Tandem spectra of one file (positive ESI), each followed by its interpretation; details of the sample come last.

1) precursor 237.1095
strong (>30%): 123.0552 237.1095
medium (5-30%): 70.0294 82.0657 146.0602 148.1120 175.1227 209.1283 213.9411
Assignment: Ion formula C11H18NaO4+; adduct and structure open. This ion alone may not settle the call. Some main peaks are unassigned, so the spectrum may be mixed. Elutes at 41 s.

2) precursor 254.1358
strong (>30%): 195.0624 [C8H12NaO4+]
medium (5-30%): 97.0765 112.0395 [C5H6NO2+] 140.0339 150.9500 158.9666 187.8148 195.1128 205.0497 209.1271 236.0899 236.1270 [C11H19NNaO3+] 254.1343 [C11H21NNaO4+ precursor]
weak (<5%): 62.9728 69.0706 [C5H9+]
Assignment: Ion formula probably C11H21NNaO4+. Elutes at 42 s.

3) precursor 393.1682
strong (>30%): 85.0289 [C4H5O2+] 393.1677 [C16H29N2O7S+ precursor]
medium (5-30%): 60.0814 [C3H10N+] 69.0342 [C4H5O+] 84.0813 [C5H10N+] 144.1020 [C7H14NO2+] 148.0426 [C5H10NO2S+] 171.0648 [C8H11O4+]
Assignment: C16H29N2O7S+; most likely C16H28N2O7S as [M+H]+. No structure assigned. Likely class: Carboxylic acids and derivatives. Elutes at 39 s.
Chance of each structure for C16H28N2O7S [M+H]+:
- CC(=O)NC(CSC(C)CC(=O)OC(CC(=O)[O-])C[N+](C)(C)C)C(=O)O (in silico) (0.15)
- CC(=O)NC(CSCC(C)C(=O)OC(CC(=O)[O-])C[N+](C)(C)C)C(=O)O (in silico) (0.04)
- none of these (0.81)

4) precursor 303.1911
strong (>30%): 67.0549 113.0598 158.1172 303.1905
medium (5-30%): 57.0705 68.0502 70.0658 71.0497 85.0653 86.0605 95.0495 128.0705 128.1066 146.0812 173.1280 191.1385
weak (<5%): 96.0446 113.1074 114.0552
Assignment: Small ions: 146.0812 C6H12NO3+, 113.0598 C6H9O2+, 95.0495 C6H7O+, 86.0605 C4H8NO+, 85.0653 C5H9O+, 71.0497 C4H7O+, 70.0658 C4H8N+, 68.0502 C4H6N+, 67.0549 C5H7+, 57.0705 C4H9+. No confident formula. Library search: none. Elutes at 39 s.

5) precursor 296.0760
strong (>30%): 136.0755 [C8H10NO+] 250.0703
medium (5-30%): 71.0135 [C3H3O2+] 91.0547 [C7H7+] 107.0493 [C7H7O+] 119.0492 [C8H7O+] 134.0599 [C8H8NO+] 135.0439 [C8H7O2+] 135.0676 162.0546 [C9H8NO2+] 164.0932 176.0705 [C10H10NO2+]
weak (<5%): 89.0237 146.0597 148.0753 214.0494 [C12H8NO3+] 222.0754
Assignment: Tentatively O=C(O)C(Cc1ccc(O)cc1)NC(=O)C1OC1C(=O)O (C13H13NO7, [M+H]+). Elutes at 43 s.
Chance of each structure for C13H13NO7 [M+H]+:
- O=C(O)C(Cc1ccc(O)cc1)NC(=O)C1OC1C(=O)O (0.58)
- none of these (0.42)

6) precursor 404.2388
strong (>30%): 136.0617 [C4H10NO4+] 195.1489 [C11H19N2O+] 320.1957 404.2407 [C18H34N3O7+ precursor]
medium (5-30%): 72.0815 [C4H10N+] 82.0657 [C5H8N+] 84.0813 [C5H10N+] 85.0290 [C4H5O2+] 86.0969 [C5H12N+] 118.0863 [C5H12NO2+] 136.0754 [C8H10NO+] 141.1027 [C7H13N2O+] 164.9943 197.1645 [C11H21N2O+] 223.1443 [C12H19N2O2+] 225.1588 252.1693 350.2072 [C18H28N3O4+] 368.2158 386.2261
weak (<5%): 70.0655 [C4H8N+] 81.0340 [C5H5O+] 242.1869 [C12H24N3O2+] 253.9142 281.7461
Assignment: Ion formula probably C18H34N3O7+. This ion alone may not settle the call. Elutes at 38 s.

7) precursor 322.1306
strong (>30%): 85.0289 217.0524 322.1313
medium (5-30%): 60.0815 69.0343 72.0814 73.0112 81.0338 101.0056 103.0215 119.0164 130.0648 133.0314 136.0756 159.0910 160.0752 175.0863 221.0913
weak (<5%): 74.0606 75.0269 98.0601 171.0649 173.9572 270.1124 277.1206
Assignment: Small ions: 130.0648 C9H8N+, 98.0601 C5H8NO+, 85.0289 C4H5O2+, 81.0338 C5H5O+, 74.0606 C3H8NO+, 72.0814 C4H10N+, 69.0343 C4H5O+, 60.0815 C3H10N+. Often a marker: 85.0289 (the acylcarnitine marker); isomers are possible. No confident formula. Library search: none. Elutes at 44 s.

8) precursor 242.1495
strong (>30%): 84.0449 [C4H6NO+] 86.0970 [C5H12N+] 129.0658 [C5H9N2O2+] 197.1282 [C10H17N2O2+] 225.1230 [C11H17N2O3+]
medium (5-30%): 69.0706 [C5H9+] 152.0704 [C8H10NO2+] 224.0918
weak (<5%): 95.0494 169.1332 [C9H17N2O+] 178.0858 [C10H12NO2+] 180.0654 196.0965 [C10H14NO3+] 242.1512 [C11H20N3O3+ precursor]
Assignment: [M+H]+ of C11H19N3O3; a weak lead is CC(C)CC1NC(=O)C(CCC(N)=O)NC1=O or something close to it. Likely class: Carboxylic acids and derivatives. Elutes at 47 s.
Chance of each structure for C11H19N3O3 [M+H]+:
- CC(C)CC1NC(=O)C(CCC(N)=O)NC1=O (0.62)
- 3-(5-butan-2-yl-3,6-dioxopiperazin-2-yl)propanamide, CCC(C)C1NC(=O)C(CCC(N)=O)NC1=O (in silico) (0.03)
- none of these (0.35)

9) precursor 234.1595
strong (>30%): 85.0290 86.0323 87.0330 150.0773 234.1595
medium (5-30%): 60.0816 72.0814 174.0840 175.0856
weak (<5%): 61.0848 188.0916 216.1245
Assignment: Precursor loses C3H9N to 175.0856. Small ions: 72.0814 C4H10N+. No confident formula. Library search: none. Elutes at 43 s.

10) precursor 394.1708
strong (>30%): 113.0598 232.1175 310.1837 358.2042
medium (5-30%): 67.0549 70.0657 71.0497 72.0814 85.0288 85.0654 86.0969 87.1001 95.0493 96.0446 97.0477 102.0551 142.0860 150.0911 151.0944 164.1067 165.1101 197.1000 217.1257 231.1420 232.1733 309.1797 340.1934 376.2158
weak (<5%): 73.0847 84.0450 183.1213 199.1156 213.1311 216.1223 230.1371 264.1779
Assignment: Ion formula probably C16H28NO10+. Elutes at 44 s.

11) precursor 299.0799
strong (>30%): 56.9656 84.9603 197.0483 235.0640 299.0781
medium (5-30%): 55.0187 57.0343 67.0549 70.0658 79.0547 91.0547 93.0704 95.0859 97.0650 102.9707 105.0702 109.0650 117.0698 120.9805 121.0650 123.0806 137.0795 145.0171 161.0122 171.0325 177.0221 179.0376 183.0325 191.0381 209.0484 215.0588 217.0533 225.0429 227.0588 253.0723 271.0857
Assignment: Reads as calcium adduct ion (CaC13H18NO3Na+). Elutes at 40 s.

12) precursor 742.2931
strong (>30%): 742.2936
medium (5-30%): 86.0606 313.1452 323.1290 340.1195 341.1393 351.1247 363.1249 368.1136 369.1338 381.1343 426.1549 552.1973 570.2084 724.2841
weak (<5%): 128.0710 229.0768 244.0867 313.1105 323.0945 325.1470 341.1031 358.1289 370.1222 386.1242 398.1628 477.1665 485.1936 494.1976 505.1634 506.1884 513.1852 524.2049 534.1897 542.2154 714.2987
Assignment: Precursor loses H2O to 724.2841, CO to 714.2987. Small ions: 128.0710 C6H10NO2+, 86.0606 C4H8NO+. No confident formula. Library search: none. Elutes at 45 s.

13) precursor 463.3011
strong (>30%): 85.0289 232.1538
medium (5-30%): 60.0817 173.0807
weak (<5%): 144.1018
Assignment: Ion formula C22H43N2O8+; adduct and structure open. Elutes at 42 s.

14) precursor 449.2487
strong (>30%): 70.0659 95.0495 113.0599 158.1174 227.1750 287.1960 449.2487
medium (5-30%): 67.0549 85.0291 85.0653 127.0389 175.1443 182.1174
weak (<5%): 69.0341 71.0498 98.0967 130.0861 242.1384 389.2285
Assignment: Precursor loses C6H10O5 to 287.1960. Small ions: 113.0599 C6H9O2+, 95.0495 C6H7O+, 85.0653 C5H9O+, 85.0291 C4H5O2+, 70.0659 C4H8N+, 69.0341 C4H5O+, 67.0549 C5H7+. Often a marker: 70.0659 (proline immonium); isomers are possible. No confident formula. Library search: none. Elutes at 38 s.

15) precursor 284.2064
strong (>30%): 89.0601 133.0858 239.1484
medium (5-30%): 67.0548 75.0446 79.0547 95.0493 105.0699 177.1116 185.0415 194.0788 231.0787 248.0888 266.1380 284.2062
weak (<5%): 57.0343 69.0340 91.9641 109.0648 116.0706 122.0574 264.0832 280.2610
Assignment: Ion formula C12H30NO6+; adduct and structure open. Elutes at 44 s.

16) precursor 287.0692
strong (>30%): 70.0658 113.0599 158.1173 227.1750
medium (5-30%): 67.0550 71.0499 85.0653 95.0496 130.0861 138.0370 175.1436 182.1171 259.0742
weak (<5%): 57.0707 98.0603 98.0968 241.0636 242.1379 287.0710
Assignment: Precursor loses CO to 259.0742. Small ions: 113.0599 C6H9O2+, 95.0496 C6H7O+, 85.0653 C5H9O+, 71.0499 C4H7O+, 70.0658 C4H8N+, 67.0550 C5H7+. Often a marker: 70.0658 (proline immonium); isomers are possible. No confident formula. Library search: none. Elutes at 38 s.

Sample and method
Organism: Solanum tuberosum
Instrument: Orbitrap
Sample: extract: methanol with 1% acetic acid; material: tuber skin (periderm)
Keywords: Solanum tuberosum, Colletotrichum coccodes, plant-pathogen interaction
